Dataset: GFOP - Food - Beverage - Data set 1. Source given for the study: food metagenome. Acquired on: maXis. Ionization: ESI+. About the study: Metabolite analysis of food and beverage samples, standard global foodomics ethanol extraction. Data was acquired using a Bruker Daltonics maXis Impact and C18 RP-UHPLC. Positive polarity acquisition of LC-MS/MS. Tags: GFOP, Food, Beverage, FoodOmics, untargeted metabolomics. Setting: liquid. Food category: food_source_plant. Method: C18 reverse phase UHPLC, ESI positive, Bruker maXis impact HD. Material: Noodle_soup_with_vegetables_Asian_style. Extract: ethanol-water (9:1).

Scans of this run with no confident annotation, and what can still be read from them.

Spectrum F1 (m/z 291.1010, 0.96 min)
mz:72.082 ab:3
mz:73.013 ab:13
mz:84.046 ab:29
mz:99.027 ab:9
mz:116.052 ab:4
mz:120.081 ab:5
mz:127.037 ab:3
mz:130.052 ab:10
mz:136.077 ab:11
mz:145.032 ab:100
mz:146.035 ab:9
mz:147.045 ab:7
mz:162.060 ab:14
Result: Likely Glutamyl-S-allylcysteine, C=CCSCC(NC(=O)CCC(N)C(=O)O)C(=O)O (C11H18N2O5S, [M+H]+). A better scan would help confirm this.
Fragment ions: m/z 99.027 C5H7S+ | m/z 116.052 C5H10NS+ | m/z 120.081 C8H10N+ | m/z 130.052 C8H6N2+• | m/z 145.032 C6H9O2S+ (piece *C(CSCC=C)C(=O)O) | m/z 147.045 C9H7O2+ | m/z 162.060 C6H12NO2S+ (piece *NC(CSCC=C)C(=O)O)
Possible structures for C11H18N2O5S [M+H]+ (probability): Glutamyl-S-allylcysteine, C=CCSCC(NC(=O)CCC(N)C(=O)O)C(=O)O 0.76 | something else 0.24

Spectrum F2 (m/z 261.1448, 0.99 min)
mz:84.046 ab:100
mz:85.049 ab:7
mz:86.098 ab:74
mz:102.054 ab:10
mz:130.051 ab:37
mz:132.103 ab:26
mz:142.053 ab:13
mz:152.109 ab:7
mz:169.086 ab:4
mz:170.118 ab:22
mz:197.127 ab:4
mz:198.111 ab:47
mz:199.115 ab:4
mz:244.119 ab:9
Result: Composition C11H21N2O5+; not identified further. A better scan would help confirm this.

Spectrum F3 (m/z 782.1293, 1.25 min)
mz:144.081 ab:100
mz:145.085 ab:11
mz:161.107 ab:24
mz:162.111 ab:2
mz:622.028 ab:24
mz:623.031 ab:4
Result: By mass alone: 161.107 C10H13N2+, 144.081 C10H10N+. Formula: undetermined. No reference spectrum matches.

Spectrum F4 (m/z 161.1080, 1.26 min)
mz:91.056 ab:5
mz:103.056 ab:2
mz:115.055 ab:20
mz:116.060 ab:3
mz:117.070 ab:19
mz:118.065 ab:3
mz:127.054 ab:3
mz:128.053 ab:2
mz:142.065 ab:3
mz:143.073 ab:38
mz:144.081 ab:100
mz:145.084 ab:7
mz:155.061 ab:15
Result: Likely Tryptamine, NCCc1c[nH]c2ccccc12 (C10H12N2, [M+H]+).
Fragment ions: m/z 115.055 C9H7+ (loss of CH6N2) | m/z 117.070 C9H9+ (loss of CH4N2) | m/z 143.073 C10H9N+• | m/z 144.081 C10H10N+ (loss of NH3)
Possible structures for C10H12N2 [M+H]+ (probability): Tryptamine, NCCc1c[nH]c2ccccc12 0.83 | something else 0.17

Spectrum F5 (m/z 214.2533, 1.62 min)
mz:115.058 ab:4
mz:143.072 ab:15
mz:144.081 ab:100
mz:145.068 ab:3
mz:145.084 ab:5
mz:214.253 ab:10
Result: Composition C14H32N+; not identified further. Some main peaks are unassigned, so the spectrum may be mixed.

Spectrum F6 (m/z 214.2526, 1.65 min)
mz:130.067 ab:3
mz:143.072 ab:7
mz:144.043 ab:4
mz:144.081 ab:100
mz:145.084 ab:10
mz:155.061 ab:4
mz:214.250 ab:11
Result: Composition C14H32N+; not identified further. Some main peaks are unassigned, so the spectrum may be mixed.

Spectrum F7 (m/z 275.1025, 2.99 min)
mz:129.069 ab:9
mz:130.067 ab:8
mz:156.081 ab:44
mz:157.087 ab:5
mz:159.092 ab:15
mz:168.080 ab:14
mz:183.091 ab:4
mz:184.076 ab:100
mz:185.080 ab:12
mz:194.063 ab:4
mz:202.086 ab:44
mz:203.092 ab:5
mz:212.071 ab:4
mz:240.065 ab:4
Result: Ranked ion formulas (unconfirmed): C14H15N2O4+, score 0.98. The first would be C14H14N2O4 as [M+H]+. Assuming C14H15N2O4+: assigned ions: 212.071 C13H10NO2+, 202.086 C12H12NO2+, 184.076 C12H10NO+, 159.092 C10H11N2+, 156.081 C11H10N+. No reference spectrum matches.

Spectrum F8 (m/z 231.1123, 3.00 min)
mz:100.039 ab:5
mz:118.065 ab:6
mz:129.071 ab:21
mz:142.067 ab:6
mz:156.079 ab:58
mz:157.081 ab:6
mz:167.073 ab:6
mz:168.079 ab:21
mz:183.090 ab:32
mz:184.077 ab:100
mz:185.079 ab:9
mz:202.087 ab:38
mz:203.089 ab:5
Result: By mass alone: 129.071 C10H9+, 118.065 C8H8N+, 100.039 C4H6NO2+. Formula: undetermined. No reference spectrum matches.

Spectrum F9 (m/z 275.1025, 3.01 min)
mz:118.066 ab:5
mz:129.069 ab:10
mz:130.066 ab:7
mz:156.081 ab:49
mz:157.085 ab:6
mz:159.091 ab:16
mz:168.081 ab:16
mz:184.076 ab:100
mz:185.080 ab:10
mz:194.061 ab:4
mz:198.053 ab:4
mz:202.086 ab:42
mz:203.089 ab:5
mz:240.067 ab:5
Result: Ranked ion formulas (unconfirmed): C14H15N2O4+, score 0.76. The first would be C14H14N2O4 as [M+H]+. Assuming C14H15N2O4+: main product ions: 202.086 C12H12NO2+, 194.061 C13H8NO+, 184.076 C12H10NO+, 168.081 C12H10N+, 156.081 C11H10N+, 130.066 C9H8N+, 118.066 C8H8N+. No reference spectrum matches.

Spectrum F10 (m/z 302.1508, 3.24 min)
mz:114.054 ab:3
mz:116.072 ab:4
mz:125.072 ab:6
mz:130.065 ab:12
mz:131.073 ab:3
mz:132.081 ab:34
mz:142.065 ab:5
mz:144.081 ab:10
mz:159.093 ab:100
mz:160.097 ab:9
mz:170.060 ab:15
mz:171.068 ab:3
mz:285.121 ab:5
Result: [M+H]+ of C16H19N3O3; probably trp-pro, NC(Cc1c[nH]c2ccccc12)C(=O)N1CCCC1C(=O)O or a near isomer. Class: Carboxylic acids and derivatives.
Fragment ions: m/z 116.072 C5H10NO2+ | m/z 130.065 C9H8N+ | m/z 132.081 C9H10N+ | m/z 142.065 C10H8N+ | m/z 144.081 C10H10N+ | m/z 159.093 C10H11N2+ | m/z 170.060 C11H8NO+
Possible structures for C16H19N3O3 [M+H]+ (probability): trp-pro, NC(Cc1c[nH]c2ccccc12)C(=O)N1CCCC1C(=O)O 0.85 | something else 0.15

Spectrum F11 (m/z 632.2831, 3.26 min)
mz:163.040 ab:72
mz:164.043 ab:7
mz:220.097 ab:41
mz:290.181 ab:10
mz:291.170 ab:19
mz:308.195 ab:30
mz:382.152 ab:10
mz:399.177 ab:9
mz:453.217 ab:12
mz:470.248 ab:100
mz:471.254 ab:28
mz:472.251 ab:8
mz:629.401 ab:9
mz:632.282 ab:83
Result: Ion C31H42N3O11+, likely [M+H]+ of C31H41N3O11; structure open.
Fragment ions: m/z 163.040 C9H7O3+ | m/z 220.097 C12H14NO3+ | m/z 382.152 C18H24NO8+ | m/z 399.177 C18H27N2O8+ | m/z 453.217 C29H29N2O3+ | m/z 632.282 C31H42N3O11+ precursor
Possible structures for C31H41N3O11 [M+H]+ (probability): O=C(C=Cc1ccc(O)c(O)c1)NCCCCNCCCNC(=O)C=Cc1ccc(O)c(OC2OC(CO)C(O)C(O)C2O)c1 (in silico) 0.12 | NCCCCNCCCNC(=O)C=Cc1ccc(O)c(OC2OC(COC(=O)C=Cc3ccc(O)c(O)c3)C(O)C(O)C2O)c1 (in silico) 0.04 | O=C(C=Cc1ccc(O)c(OC2OC(CO)C(O)C(O)C2O)c1)NCCCCNCCCNC(=O)C=Cc1ccc(O)c(O)c1 (in silico) 0.03 | something else 0.81

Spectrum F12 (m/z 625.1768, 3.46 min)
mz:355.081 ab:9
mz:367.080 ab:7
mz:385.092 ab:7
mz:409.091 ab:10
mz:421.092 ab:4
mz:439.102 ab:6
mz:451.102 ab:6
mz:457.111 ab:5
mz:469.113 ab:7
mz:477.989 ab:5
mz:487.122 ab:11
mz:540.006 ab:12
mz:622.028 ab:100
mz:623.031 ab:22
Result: Composition C28H33O16+; not identified further. Some main peaks are unassigned, so the spectrum may be mixed.

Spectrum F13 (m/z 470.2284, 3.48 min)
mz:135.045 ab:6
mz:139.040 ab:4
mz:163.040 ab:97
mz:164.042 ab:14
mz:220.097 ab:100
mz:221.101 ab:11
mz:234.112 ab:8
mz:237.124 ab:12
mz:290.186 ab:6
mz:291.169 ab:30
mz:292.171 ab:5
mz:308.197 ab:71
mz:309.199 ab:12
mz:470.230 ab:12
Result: Tentatively NCCCN(CCCCNC(=O)C=Cc1ccc(O)c(O)c1)C(=O)C=Cc1ccc(O)c(O)c1 or a related isomer (C25H31N3O6, [M+H]+).
Fragment ions: m/z 135.045 C8H7O2+ | m/z 139.040 C7H7O3+ | m/z 163.040 C9H7O3+ | m/z 220.097 C12H14NO3+ | m/z 234.112 C13H16NO3+ | m/z 237.124 C12H17N2O3+ | m/z 290.186 C16H24N3O2+ | m/z 308.197 C16H26N3O3+ | m/z 470.230 C25H32N3O6+ precursor
Possible structures for C25H31N3O6 [M+H]+ (probability): Di-caffeoyl-spermidine, O=C(C=Cc1ccc(O)c(O)c1)NCCCCNCCCNC(=O)C=Cc1ccc(O)c(O)c1 0.30 | NCCCCN(CCCNC(=O)C=Cc1ccc(O)c(O)c1)C(=O)C=Cc1ccc(O)c(O)c1 0.11 | NCCCN(CCCCNC(=O)C=Cc1ccc(O)c(O)c1)C(=O)C=Cc1ccc(O)c(O)c1 0.06 | something else 0.53

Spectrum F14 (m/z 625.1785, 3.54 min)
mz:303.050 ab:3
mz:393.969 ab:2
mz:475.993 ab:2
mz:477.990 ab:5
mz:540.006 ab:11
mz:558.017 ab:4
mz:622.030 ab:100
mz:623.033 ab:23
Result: Composition C28H33O16+; not identified further. Some main peaks are unassigned, so the spectrum may be mixed.

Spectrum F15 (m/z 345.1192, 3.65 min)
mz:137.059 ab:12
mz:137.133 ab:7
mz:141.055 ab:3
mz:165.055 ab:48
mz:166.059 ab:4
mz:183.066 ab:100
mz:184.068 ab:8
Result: Tentatively Annphenone, COc1cc(OC2OC(CO)C(O)C(O)C2O)cc(O)c1C(C)=O or a related isomer (C15H20O9, [M+H]+).
Fragment ions: m/z 137.059 C8H9O2+ | m/z 137.133 C10H17+ | m/z 165.055 C9H9O3+ | m/z 183.066 C9H11O4+
Possible structures for C15H20O9 [M+H]+ (probability): Annphenone, COc1cc(OC2OC(CO)C(O)C(O)C2O)cc(O)c1C(C)=O 0.16 | pleoside, COc1cc(O)c(C(C)=O)c(OC2OC(CO)C(O)C(O)C2O)c1 0.10 | something else 0.74
